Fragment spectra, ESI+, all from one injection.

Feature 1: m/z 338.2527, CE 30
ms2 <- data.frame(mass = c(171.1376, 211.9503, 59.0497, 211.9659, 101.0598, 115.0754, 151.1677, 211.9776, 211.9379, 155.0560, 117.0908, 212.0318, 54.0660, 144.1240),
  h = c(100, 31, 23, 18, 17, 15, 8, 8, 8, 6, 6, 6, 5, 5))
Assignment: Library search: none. Formula: undetermined. Small ions: 117.0908 C6H13O2+, 115.0754 C6H11O2+, 101.0598 C5H9O2+, 59.0497 C3H7O+. The spectrum may be mixed. Elutes at 71 s.

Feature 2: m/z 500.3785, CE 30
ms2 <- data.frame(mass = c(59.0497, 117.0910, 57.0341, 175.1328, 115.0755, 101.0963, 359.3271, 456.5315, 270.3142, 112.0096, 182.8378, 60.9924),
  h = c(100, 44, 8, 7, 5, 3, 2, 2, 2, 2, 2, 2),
  ann = c("C3H7O+", "C6H13O2+", "C3H5O+", "C9H19O3+", "C6H11O2+", NA, NA, NA, NA, NA, NA, NA))
Assignment: Likely PPG (8), CC(O)COC(C)COC(C)COC(C)COC(C)COC(C)COC(C)COC(C)CO (C24H50O9, [M+NH4]+). Class: Organooxygen compounds. Confidence 0.72. Elutes at 70 s.
Candidates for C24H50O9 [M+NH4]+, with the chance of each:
PPG (8), CC(O)COC(C)COC(C)COC(C)COC(C)COC(C)COC(C)COC(C)CO, p=0.72
CC(O)COC(C)COC(C)COC(C)COCC(C)OCC(C)OCC(C)OCC(C)O, p=0.06
other, p=0.22

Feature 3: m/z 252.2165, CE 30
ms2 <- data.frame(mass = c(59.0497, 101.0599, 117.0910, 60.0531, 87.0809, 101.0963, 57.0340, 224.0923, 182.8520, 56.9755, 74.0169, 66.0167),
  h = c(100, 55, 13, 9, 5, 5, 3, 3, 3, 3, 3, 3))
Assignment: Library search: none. Formula: undetermined. Elutes at 70 s.

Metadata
MS platform: Thermo Q Exactive HF-X Orbitrap
Method: reversed phase C30, polarity switching
Run type: pooled QC
Run details: sec fraction: QC Pool; chromatography: Reversed phase; Thermo Accucore C30 (150 x 2.1 mm, 2.6 µm); sample source: Plasma VLDL Fraction; material: Blood (plasma)
Project: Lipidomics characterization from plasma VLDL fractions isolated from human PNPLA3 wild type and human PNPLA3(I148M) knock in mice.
